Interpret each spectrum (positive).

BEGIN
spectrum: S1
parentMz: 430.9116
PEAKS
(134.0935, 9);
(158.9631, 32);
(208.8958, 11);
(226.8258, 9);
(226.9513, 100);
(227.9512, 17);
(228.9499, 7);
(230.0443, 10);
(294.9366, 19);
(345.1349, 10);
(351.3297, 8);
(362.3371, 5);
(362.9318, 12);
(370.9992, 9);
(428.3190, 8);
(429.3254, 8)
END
Reads as inorganic or metal-containing ion. Eluted at 14.5 min.

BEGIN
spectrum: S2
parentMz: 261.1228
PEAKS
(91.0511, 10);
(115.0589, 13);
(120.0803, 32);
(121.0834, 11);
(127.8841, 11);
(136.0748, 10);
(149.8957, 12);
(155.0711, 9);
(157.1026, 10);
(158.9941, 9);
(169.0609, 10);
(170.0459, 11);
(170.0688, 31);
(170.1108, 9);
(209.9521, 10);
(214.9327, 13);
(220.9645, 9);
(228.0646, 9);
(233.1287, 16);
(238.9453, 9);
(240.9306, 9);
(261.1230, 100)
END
Ion formula probably C14H17N2O3+. This scan alone may not settle the call. Eluted at 3.1 min.

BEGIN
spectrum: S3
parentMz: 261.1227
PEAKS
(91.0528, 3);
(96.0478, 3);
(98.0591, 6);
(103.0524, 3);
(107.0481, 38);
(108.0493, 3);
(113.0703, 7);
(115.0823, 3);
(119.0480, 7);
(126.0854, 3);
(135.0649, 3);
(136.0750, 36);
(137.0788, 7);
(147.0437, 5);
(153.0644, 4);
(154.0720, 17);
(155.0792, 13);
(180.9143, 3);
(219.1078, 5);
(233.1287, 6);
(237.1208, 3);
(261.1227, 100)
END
Main product ions: 136.0750 C8H10NO+, 107.0481 C7H7O+. [M+H]+ of C14H16N2O3; probably cyclo(tyrosyl-prolyl), O=C1NC(Cc2ccc(O)cc2)C(=O)N2CCCC12 or a near isomer. Eluted at 2.0 min.
Chance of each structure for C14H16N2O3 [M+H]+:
  cyclo(tyrosyl-prolyl), O=C1NC(Cc2ccc(O)cc2)C(=O)N2CCCC12, p=80%
  none of these, p=20%

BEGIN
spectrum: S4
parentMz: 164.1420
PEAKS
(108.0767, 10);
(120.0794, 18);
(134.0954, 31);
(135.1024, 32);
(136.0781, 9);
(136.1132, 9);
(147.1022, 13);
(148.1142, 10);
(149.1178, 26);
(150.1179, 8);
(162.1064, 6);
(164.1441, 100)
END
Precursor loses C4H8 to 108.0767. Ion C11H18N+, likely [M+H]+ of C11H17N; structure open. Eluted at 12.5 min.

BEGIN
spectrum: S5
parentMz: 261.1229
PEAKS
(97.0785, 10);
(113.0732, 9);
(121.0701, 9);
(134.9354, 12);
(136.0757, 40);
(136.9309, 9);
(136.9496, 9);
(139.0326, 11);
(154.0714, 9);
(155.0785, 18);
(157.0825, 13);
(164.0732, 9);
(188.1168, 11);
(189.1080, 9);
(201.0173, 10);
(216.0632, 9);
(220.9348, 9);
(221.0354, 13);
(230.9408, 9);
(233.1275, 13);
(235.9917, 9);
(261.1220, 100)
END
Precursor loses C2H7N to 216.0632. [M+H]+ of C14H16N2O3; a weak lead is cyclo(tyrosyl-prolyl), O=C1NC(Cc2ccc(O)cc2)C(=O)N2CCCC12 or something close to it. Eluted at 1.8 min.

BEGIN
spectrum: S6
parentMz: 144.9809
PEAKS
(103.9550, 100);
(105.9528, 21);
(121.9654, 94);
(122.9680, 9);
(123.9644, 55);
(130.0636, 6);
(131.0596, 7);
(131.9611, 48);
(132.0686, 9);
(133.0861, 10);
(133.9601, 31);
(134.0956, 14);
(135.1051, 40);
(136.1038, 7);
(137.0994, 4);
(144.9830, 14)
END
Reads as inorganic or metal-containing ion. Eluted at 14.1 min.

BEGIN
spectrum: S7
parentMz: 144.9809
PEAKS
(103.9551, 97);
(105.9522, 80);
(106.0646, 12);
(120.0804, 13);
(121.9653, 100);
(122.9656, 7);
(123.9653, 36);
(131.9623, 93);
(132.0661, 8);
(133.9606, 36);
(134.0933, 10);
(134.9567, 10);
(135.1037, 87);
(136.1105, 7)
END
Reads as inorganic or metal-containing ion. Eluted at 13.8 min.

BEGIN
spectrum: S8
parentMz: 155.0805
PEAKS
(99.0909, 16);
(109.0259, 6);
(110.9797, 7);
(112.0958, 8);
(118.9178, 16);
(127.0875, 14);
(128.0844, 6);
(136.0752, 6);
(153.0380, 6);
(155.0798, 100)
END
[M+H]+ of C7H10N2O2; a weak lead is Cyclo-prolylglycine, O=C1NCC(=O)N2CCCC12 or something close to it. Eluted at 0.5 min.

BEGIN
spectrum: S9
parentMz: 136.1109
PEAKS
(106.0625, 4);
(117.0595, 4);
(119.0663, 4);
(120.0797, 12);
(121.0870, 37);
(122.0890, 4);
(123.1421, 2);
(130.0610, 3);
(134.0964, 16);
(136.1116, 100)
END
The ion is C9H14N+. Eluted at 12.6 min.

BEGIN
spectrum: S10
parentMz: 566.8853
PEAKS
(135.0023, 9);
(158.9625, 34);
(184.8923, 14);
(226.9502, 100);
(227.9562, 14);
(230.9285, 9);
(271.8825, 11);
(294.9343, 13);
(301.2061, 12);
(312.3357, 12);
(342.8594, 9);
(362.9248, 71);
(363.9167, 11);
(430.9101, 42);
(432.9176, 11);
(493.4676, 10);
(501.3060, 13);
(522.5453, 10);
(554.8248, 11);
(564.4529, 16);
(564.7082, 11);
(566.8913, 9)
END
Reads as inorganic or metal-containing ion. Eluted at 14.5 min.

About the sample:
Sample origin: Actinomyces naeslundii
Instrument: maXis
Sample metadata: medium: SHI medium; material: bacterial culture extract; time: 24 h
Project: Actinomyces naeslundi oral isolate
MassIVE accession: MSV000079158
